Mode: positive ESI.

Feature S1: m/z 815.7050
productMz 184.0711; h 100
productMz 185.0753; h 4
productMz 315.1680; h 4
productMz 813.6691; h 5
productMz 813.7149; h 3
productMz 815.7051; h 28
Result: Composition C47H96N2O6P+; not identified further. A better scan would help confirm this. Much of the strong signal is not assigned to this ion. Eluted at 7.1 min.

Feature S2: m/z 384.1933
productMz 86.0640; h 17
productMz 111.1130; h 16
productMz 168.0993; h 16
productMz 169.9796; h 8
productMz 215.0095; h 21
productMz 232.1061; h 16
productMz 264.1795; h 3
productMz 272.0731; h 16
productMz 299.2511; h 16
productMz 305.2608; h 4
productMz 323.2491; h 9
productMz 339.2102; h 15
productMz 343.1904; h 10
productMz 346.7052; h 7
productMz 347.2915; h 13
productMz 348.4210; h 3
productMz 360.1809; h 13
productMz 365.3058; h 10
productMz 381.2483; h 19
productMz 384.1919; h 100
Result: Composition C24H27NNaO2+; not identified further. A better scan would help confirm this. Eluted at 7.2 min.

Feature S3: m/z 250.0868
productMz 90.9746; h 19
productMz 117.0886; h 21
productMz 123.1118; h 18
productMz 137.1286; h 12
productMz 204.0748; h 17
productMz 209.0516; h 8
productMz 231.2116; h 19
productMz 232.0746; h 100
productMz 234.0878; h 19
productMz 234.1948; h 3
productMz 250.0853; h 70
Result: Ion formula probably C16H12NO2+. Eluted at 7.2 min.

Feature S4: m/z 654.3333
productMz 101.0710; h 10
productMz 175.0852; h 16
productMz 210.0751; h 9; label C10H12NO4+
productMz 273.2039; h 15; label C15H29O4+
productMz 296.0233; h 7; label C12H12NO4P2+
productMz 299.2265; h 9
productMz 301.1406; h 9
productMz 325.1513; h 6
productMz 330.2711; h 8
productMz 337.0179; h 18
productMz 338.0211; h 7
productMz 346.9235; h 8
productMz 348.2809; h 8
productMz 349.2617; h 10; label C21H35NO3+•
productMz 352.2964; h 9; label C18H43NO3P+
productMz 364.2094; h 14
productMz 373.2837; h 16; label C21H42O3P+
productMz 379.2955; h 8; label C20H44O4P+
productMz 393.0847; h 24; label C15H23O8P2+
productMz 393.2607; h 9; label C23H37O5+
productMz 395.0781; h 10; label C18H21O6P2+
productMz 415.1256; h 15
productMz 457.1895; h 8; label C22H35O6P2+
productMz 469.1211; h 11
productMz 525.1781; h 24; label C25H35O8P2+
productMz 540.0563; h 12
productMz 540.3601; h 6
productMz 581.2327; h 63
productMz 582.2391; h 25; label C28H42NO8P2+ (C5H12 lost)
productMz 583.2399; h 8
productMz 637.3080; h 100; label C33H51O8P2+ (NH3 lost)
productMz 638.3029; h 30; label C32H50NO8P2+ (CH4 lost)
productMz 639.0588; h 7
productMz 639.3152; h 17
productMz 651.7245; h 10
productMz 654.3312; h 6; label C33H54NO8P2+ precursor
Result: Ion formula probably C33H54NO8P2+. The call may need more than this one scan. Estimated probability 0.69. Eluted at 7.3 min.

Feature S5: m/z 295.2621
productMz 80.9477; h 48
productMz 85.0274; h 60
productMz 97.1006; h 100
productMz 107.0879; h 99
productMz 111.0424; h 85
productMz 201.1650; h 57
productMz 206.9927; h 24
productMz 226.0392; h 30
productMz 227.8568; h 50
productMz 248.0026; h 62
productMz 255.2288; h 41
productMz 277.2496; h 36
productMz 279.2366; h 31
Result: Mass differences fit H2O to 277.2496. By mass alone: 97.1006 C7H13+. No formula scored well. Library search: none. Eluted at 7.4 min.

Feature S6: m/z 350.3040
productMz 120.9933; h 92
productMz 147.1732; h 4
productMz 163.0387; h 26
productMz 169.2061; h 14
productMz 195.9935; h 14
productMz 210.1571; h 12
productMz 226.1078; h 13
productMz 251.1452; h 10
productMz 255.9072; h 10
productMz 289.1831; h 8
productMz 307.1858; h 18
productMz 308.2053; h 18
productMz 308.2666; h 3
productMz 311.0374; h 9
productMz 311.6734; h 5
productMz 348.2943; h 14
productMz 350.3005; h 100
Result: Composition C20H41NNaO2+; not identified further. Another ion of the same compound would help confirm this. Much of the strong signal is not assigned to this ion. Eluted at 7.4 min.

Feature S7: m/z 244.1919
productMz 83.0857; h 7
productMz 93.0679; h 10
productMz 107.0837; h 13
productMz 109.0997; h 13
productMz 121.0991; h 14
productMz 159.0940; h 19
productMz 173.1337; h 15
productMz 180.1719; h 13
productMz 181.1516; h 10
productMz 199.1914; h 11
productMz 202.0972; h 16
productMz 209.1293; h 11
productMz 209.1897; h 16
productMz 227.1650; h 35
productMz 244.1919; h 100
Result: Ion formula probably C13H26NO3+. Another ion of the same compound would help confirm this. Eluted at 7.6 min.

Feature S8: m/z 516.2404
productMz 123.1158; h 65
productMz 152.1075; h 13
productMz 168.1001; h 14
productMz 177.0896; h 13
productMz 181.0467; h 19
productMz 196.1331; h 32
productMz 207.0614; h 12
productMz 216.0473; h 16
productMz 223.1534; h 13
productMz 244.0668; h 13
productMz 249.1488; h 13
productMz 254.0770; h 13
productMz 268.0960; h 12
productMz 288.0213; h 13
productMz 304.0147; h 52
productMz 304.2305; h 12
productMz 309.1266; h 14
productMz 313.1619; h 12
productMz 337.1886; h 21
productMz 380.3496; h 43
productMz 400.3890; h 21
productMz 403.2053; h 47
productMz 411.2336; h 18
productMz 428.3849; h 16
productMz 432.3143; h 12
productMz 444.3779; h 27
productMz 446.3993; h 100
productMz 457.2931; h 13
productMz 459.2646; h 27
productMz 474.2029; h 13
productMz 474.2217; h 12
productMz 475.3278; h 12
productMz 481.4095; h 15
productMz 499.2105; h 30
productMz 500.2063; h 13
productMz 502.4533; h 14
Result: Mass differences fit NH3 to 499.2105, C8H13NO5 to 313.1619. By mass alone: 152.1075 C9H14NO+. No formula scored well. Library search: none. Eluted at 7.7 min.

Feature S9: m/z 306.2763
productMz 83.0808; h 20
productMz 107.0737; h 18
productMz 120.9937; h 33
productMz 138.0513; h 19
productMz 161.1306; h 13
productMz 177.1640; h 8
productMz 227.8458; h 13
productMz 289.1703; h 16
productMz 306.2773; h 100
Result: Ion formula probably C18H37NNaO+. Another ion of the same compound would help confirm this. Eluted at 7.7 min.

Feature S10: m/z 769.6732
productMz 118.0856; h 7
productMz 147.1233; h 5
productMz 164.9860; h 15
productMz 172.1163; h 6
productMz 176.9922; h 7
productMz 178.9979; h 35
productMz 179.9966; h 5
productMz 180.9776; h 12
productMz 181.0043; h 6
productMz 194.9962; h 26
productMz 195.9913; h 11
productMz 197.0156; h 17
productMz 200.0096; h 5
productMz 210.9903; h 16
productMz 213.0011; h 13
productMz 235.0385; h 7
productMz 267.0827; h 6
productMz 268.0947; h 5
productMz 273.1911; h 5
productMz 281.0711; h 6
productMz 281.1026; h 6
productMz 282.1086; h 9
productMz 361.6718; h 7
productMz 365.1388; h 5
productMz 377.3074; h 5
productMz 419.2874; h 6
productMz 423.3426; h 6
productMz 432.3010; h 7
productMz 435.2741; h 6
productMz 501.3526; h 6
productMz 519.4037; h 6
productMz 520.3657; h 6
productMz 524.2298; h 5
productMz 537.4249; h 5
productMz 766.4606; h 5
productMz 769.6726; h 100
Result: By mass alone: 147.1233 C5H15N4O+, 118.0856 C5H12NO2+. No formula scored well. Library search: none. Eluted at 7.9 min.

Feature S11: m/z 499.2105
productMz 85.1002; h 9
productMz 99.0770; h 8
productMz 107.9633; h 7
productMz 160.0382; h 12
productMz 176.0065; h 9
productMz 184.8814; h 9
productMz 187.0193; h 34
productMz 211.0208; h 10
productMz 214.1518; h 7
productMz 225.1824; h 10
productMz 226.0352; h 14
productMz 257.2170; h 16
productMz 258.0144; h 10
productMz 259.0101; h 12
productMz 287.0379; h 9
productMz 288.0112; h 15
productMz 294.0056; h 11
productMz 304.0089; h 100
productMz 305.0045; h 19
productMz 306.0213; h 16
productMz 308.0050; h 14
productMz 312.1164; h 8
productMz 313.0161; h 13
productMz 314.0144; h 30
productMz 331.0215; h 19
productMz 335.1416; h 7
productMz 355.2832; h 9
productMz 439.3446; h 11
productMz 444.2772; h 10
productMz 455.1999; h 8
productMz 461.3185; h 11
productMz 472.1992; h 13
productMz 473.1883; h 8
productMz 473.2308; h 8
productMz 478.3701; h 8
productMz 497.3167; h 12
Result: Mass differences fit HCN to 472.1992. By mass alone: 85.1002 C6H13+. No formula scored well. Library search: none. Eluted at 7.9 min.

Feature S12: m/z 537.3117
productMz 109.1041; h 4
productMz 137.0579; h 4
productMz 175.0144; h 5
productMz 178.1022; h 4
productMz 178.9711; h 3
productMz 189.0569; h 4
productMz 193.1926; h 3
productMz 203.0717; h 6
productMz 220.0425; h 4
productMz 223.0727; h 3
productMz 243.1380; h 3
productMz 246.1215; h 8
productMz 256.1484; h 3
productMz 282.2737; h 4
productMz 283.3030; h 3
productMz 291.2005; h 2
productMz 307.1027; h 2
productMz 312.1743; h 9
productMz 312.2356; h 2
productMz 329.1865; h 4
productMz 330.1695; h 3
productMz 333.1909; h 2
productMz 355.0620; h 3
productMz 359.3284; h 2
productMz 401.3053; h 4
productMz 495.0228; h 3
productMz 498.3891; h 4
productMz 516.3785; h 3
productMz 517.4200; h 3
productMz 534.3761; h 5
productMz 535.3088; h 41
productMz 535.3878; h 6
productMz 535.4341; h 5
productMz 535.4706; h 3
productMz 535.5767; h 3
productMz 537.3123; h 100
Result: Ion formula probably C31H47NaO4P+. Another ion of the same compound would help confirm this. Eluted at 8.1 min.

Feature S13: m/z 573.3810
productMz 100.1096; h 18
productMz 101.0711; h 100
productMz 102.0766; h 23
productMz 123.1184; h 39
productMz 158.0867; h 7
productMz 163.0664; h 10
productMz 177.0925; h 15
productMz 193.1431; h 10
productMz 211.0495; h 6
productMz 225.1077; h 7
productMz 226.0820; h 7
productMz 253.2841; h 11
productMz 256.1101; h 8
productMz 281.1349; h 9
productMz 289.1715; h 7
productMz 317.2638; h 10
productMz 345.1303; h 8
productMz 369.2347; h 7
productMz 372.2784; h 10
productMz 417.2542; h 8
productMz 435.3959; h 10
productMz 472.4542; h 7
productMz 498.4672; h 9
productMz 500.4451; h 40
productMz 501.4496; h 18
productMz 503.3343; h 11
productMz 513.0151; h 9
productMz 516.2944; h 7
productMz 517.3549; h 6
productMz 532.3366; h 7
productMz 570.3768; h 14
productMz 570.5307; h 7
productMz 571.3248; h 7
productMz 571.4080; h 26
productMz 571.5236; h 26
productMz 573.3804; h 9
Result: By mass alone: 101.0711 C4H9N2O+. No formula scored well. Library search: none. Eluted at 8.2 min.

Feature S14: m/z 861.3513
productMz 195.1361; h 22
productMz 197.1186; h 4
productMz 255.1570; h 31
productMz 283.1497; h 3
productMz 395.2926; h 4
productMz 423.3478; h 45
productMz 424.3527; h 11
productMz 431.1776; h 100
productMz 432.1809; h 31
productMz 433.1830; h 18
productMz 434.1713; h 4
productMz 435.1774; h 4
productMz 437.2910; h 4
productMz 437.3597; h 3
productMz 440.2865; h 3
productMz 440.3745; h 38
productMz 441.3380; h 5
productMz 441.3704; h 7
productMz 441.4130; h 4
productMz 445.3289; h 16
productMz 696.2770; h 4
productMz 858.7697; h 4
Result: Ion formula probably C52H53N4O4S2+. Another ion of the same compound would help confirm this. Eluted at 8.3 min.

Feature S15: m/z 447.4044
productMz 85.1013; h 12; label C6H13+
productMz 97.1027; h 8
productMz 99.0785; h 4
productMz 99.1164; h 17; label C7H15+
productMz 101.0949; h 4; label C6H13O+
productMz 113.1323; h 17; label C8H17+
productMz 117.0912; h 27; label C6H13O2+
productMz 126.1412; h 6
productMz 127.1485; h 16; label C9H19+
productMz 139.1145; h 3
productMz 141.1629; h 14; label C10H21+
productMz 155.1787; h 9; label C11H23+
productMz 175.1333; h 7; label C9H19O3+
productMz 176.1354; h 7
productMz 193.1402; h 5
productMz 197.0084; h 4
productMz 197.2231; h 35
productMz 198.2271; h 10
productMz 233.1776; h 7
productMz 237.2498; h 3
productMz 254.9927; h 3
productMz 255.2676; h 100; label C17H35O+
productMz 256.2732; h 10
productMz 313.3092; h 66; label C20H41O2+
productMz 314.3098; h 12
productMz 314.3552; h 3
productMz 331.3146; h 3
productMz 344.0118; h 5
productMz 359.0205; h 4
productMz 360.0298; h 9
productMz 371.3542; h 8; label C23H47O3+ (C3H8O2 lost)
productMz 429.1031; h 4
productMz 430.0792; h 4
productMz 437.8250; h 3
productMz 445.3312; h 17
productMz 447.4051; h 80; label C26H55O5+ precursor
Result: Likely formula C26H54O5 ([M+H]+, ion C26H55O5+). Estimated probability 0.76. Eluted at 8.4 min.
Candidates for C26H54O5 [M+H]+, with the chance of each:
- CCCCCCCCCCCCCCOCC(C)OCC(C)OCC(C)OCC(C)O (in silico), p=15%
- CCCCCCCCCCC(CCC)OC(C)COC(C)COC(C)COC(C)CO, p=6%
- none of these, p=79%

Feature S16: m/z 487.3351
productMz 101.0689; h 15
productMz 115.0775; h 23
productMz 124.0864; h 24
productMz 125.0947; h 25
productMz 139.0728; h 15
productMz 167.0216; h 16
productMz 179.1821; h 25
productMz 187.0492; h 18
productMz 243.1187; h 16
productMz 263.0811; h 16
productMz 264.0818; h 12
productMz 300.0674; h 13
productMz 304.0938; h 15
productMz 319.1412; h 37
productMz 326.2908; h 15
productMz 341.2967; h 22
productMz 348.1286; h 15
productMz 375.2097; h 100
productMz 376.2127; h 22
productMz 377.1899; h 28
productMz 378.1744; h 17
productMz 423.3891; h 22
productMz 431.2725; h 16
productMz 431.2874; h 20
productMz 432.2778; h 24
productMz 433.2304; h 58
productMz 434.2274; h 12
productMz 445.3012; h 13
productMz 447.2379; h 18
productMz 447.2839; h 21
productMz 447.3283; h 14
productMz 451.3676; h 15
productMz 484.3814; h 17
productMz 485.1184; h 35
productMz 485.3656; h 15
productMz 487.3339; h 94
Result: Composition C30H48O3P+; not identified further. A better scan would help confirm this. Much of the strong signal is not assigned to this ion. Eluted at 8.4 min.

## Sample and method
Species: Homo sapiens
MS platform: maXis
Method: C18 reverse phase, ESI positive, maXis
Extract: methanol-water (4:1)
Clinical group: healthy, caries free
Dentition stage: Mixed
Material: saliva
Dataset: Children Saliva
MassIVE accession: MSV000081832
